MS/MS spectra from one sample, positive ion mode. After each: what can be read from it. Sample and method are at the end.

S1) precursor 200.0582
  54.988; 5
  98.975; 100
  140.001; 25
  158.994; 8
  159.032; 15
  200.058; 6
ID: Reads as calcium adduct ion (CaC7H14NO3+). (p = 0.58). RT 0.1 min.

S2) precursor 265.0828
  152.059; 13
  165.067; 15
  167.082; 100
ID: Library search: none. Ranked ion formulas (unconfirmed): C10H18O6P+ (score 0.30, explains 88%). RT 0.4 min.

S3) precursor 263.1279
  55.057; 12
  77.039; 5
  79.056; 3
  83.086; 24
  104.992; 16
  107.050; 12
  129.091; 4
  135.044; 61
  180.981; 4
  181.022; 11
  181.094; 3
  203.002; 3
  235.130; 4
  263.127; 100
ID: Ion formula probably C15H19O4+. Another ion of the same compound would help confirm this. (p = 0.85). RT 0.4 min.
Peak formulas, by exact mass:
m/z 263.127 precursor
m/z 135.044 C8H7O2+
m/z 129.091 C7H13O2+
m/z 83.086 C6H11+
m/z 77.039 C6H5+

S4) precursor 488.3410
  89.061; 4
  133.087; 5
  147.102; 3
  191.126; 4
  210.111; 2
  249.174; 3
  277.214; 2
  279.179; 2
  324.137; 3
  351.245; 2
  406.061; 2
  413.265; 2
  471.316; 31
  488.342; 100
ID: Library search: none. Formula: undetermined. Fragments with one fitting formula: 147.102 C7H15O3+, 89.061 C4H9O2+. RT 0.4 min.

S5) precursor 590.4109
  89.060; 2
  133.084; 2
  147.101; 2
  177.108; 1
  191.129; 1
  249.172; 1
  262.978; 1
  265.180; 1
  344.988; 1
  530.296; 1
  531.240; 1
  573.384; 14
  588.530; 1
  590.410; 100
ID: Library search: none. Formula: undetermined. Neutral losses: NH3 to 573.384. Fragments with one fitting formula: 89.060 C4H9O2+. RT 0.4 min.

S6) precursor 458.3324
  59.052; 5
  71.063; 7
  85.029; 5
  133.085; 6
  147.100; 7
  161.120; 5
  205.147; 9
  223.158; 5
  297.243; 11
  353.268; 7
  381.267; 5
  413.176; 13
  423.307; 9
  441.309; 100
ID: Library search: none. Ranked ion formulas (unconfirmed): C25H45N3NaO3+ (score 0.15, explains 68%). Fragments with one fitting formula: 85.029 C4H5O2+. RT 0.5 min.

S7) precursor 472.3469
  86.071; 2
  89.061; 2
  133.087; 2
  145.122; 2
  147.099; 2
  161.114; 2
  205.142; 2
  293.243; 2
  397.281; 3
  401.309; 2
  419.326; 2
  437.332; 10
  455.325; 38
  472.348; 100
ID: Ion formula probably C22H50NO9+. The call may need more than this one scan. RT 0.5 min.

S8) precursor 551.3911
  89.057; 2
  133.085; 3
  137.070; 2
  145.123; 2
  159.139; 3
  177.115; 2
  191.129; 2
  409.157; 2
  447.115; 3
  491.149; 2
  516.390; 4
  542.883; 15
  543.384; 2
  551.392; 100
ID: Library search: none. Formula: undetermined. Fragments with one fitting formula: 159.139 C9H19O2+, 145.123 C8H17O2+. RT 0.5 min.

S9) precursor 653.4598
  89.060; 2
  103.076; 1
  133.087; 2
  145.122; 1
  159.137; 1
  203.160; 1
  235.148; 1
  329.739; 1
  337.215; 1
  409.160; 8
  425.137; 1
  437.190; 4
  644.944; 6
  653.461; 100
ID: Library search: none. Formula: undetermined. Fragments with one fitting formula: 103.076 C5H11O2+, 89.060 C4H9O2+. Possible markers: 89.060 (polyethylene glycol unit). RT 0.5 min.

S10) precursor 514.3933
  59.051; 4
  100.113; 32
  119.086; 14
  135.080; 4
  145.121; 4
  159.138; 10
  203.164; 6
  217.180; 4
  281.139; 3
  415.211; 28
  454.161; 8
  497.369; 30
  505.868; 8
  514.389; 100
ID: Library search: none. Formula: undetermined. Fragments with one fitting formula: 119.086 C9H11+, 100.113 C6H14N+. RT 0.7 min.

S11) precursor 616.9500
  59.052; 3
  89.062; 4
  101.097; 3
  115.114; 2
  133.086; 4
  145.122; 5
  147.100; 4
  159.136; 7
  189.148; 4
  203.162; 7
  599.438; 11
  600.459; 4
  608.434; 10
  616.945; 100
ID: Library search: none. Formula: undetermined. Fragments with one fitting formula: 133.086 C6H13O3+. Possible markers: 133.086 (polyethylene glycol unit). RT 0.7 min.

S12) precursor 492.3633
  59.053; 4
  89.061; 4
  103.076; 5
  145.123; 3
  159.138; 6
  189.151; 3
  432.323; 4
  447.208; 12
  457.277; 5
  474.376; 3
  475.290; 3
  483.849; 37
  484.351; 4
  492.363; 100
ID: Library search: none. Formula: undetermined. Fragments with one fitting formula: 159.138 C9H19O2+, 145.123 C8H17O2+. RT 0.7 min.

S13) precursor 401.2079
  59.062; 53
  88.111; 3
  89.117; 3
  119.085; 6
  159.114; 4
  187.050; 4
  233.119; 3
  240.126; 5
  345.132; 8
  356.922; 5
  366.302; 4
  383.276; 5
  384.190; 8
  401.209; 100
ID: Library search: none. Formula: undetermined. Fragments with one fitting formula: 119.085 C9H11+, 88.111 C5H14N+. RT 0.9 min.

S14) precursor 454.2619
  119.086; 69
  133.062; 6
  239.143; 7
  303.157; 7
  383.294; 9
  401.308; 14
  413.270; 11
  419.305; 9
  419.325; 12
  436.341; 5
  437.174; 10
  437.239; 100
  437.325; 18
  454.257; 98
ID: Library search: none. Formula: undetermined. Fragments with one fitting formula: 119.086 C9H11+. RT 0.9 min.

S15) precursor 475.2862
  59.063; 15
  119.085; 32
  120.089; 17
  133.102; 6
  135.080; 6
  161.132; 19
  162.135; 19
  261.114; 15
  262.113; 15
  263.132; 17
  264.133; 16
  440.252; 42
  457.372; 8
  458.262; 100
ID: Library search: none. Formula: undetermined. Fragments with one fitting formula: 161.132 C12H17+, 133.102 C10H13+, 119.085 C9H11+. RT 1.0 min.

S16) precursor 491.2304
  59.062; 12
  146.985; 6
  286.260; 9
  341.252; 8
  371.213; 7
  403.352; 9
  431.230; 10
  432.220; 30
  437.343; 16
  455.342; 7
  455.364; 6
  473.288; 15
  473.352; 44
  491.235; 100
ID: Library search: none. Formula: undetermined. RT 1.1 min.

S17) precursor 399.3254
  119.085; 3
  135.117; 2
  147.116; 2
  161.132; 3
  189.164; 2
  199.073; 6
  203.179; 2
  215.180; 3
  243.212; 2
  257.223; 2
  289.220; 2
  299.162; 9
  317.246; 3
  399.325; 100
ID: Ion formula C27H43O2+; adduct and structure open. RT 1.1 min.

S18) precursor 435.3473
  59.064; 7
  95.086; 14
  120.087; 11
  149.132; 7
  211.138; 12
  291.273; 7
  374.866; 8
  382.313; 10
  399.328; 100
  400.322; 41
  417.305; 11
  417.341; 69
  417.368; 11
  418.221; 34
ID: C27H47O4+; most likely C27H46O4 as [M+H]+. No structure assigned. RT 1.2 min.

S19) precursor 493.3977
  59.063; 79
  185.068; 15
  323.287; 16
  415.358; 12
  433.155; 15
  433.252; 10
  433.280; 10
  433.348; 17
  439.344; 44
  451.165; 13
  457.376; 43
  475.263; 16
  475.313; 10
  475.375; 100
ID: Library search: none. Formula: undetermined. Neutral losses: 2 H2O to 457.376. RT 1.2 min.

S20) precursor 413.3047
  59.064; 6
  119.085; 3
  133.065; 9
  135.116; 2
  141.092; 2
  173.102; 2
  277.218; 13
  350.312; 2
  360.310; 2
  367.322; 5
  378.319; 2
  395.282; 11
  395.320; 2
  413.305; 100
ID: Ion formula probably C27H41O3+. RT 1.3 min.

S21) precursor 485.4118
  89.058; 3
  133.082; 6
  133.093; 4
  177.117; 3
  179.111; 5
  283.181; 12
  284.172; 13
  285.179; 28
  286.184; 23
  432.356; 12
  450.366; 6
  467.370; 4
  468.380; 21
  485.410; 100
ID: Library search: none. Formula: undetermined. RT 2.1 min.

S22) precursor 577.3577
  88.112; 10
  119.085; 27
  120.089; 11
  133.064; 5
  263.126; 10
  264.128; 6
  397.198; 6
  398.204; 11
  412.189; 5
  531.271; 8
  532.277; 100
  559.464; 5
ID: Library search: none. Formula: undetermined. Fragments with one fitting formula: 119.085 C9H11+, 88.112 C5H14N+. RT 2.2 min.

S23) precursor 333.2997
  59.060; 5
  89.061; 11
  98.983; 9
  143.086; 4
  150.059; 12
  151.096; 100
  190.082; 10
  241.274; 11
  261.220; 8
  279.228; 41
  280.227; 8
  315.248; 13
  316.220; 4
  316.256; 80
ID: Ion formula probably C19H41O4+. This scan alone may not settle the call. RT 2.2 min.

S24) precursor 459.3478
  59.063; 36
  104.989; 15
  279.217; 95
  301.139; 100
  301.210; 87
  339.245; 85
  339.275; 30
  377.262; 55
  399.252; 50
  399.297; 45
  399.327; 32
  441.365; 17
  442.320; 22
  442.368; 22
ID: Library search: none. Formula: undetermined. Neutral losses: NH3 to 442.320, C2H4O2 to 399.327. RT 2.3 min.

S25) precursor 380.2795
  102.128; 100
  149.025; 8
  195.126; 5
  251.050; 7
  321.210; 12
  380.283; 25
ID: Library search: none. Ranked ion formulas (unconfirmed): C22H38NO4+ (score 0.69, explains 49%). The first would be C22H37NO4 as [M+H]+. Fragments with one fitting formula: 102.128 C6H16N+. RT 2.4 min.

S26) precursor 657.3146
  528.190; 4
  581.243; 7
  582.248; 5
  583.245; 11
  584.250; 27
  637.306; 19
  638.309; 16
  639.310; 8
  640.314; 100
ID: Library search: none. Formula: undetermined. Neutral losses: HF to 637.306. RT 2.7 min.

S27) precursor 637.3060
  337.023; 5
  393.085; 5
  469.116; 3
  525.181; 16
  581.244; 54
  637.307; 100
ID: Ion formula probably C33H51O8P2+. Another ion of the same compound would help confirm this. (p = 0.76). RT 2.7 min.
Peak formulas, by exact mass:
m/z 637.307 precursor
m/z 581.244 C29H43O8P2+ (C4H8 lost)
m/z 525.181 C25H35O8P2+
m/z 469.116 C21H27O8P2+
m/z 393.085 C15H23O8P2+
m/z 337.023 C11H15O8P2+

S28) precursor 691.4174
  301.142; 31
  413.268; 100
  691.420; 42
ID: Ion formula probably C40H60NaO8+. This scan alone may not settle the call. (p = 0.80). RT 2.8 min.

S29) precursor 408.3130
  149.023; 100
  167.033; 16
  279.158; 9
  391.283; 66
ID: C24H42NO4+; most likely C24H38O4 as [M+NH4]+. No structure assigned. Likely class: Benzene and substituted derivatives. (p = 0.87). RT 3.0 min.
Peak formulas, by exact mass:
m/z 391.283 C24H39O4+ (NH3 lost)
m/z 279.158 C16H23O4+
m/z 167.033 C8H7O4+
m/z 149.023 C8H5O3+
Ranked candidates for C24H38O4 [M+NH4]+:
Bis(2-ethylhexyl) terephthalate, CCCCC(CC)COC(=O)c1ccc(C(=O)OCC(CC)CCCC)cc1 0.30
bis(2-ethylhexyl) benzene-1,3-dicarboxylate, CCCCC(CC)COC(=O)c1cccc(C(=O)OCC(CC)CCCC)c1 0.09
dioctyl benzene-1,4-dicarboxylate, CCCCCCCCOC(=O)c1ccc(C(=O)OCCCCCCCC)cc1 0.06
bis(6-methylheptyl) benzene-1,3-dicarboxylate, CC(C)CCCCCOC(=O)c1cccc(C(=O)OCCCCCC(C)C)c1 0.04
dioctyl benzene-1,3-dicarboxylate, CCCCCCCCOC(=O)c1cccc(C(=O)OCCCCCCCC)c1 0.04
none of these 0.47

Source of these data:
Sample origin: Homo sapiens
This injection: method: positive mode QTOF; treatment: subcutaneous leptin; clinical group: fatty liver disease (NAFLD); material: serum; time: 1 month
Project: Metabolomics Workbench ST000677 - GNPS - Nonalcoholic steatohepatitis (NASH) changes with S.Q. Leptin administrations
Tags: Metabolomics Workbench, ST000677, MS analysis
